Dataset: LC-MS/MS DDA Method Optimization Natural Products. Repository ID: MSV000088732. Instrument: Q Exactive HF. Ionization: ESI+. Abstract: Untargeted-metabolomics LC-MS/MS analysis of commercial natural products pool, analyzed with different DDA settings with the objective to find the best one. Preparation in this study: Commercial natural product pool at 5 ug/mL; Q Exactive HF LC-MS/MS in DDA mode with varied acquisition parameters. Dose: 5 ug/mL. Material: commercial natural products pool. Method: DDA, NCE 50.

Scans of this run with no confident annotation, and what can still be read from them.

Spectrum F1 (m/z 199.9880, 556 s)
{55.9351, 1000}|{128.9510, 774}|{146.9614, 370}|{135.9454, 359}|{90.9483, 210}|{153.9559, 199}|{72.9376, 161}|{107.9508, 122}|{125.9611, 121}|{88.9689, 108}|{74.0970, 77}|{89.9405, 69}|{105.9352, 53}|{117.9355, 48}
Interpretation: Likely inorganic or metal-containing ion. (p = 0.80)

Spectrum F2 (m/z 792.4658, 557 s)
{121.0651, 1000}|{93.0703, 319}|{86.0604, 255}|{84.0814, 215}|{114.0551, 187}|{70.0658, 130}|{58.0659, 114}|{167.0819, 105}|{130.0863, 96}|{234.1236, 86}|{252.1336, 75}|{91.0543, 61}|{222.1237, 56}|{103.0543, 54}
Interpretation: Tentative composition C42H62N7O8+. (p = 0.52).
Peak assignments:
  m/z 58.0659 C3H8N+
  m/z 70.0658 C4H8N+
  m/z 84.0814 C5H10N+
  m/z 86.0604 C4H8NO+
  m/z 91.0543 C7H7+
  m/z 93.0703 C7H9+
  m/z 103.0543 C8H7+
  m/z 114.0551 C5H8NO2+
  m/z 121.0651 C8H9O+
  m/z 130.0863 C6H12NO2+
  m/z 167.0819 C8H11N2O2+
  m/z 222.1237 C11H16N3O2+
  m/z 234.1236 C12H16N3O2+

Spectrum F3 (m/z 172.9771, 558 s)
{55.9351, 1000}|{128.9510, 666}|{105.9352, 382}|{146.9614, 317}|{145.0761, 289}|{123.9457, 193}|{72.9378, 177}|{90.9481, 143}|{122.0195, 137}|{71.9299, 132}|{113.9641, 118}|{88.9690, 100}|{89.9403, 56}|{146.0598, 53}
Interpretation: Likely inorganic or metal-containing ion. (p = 0.80)
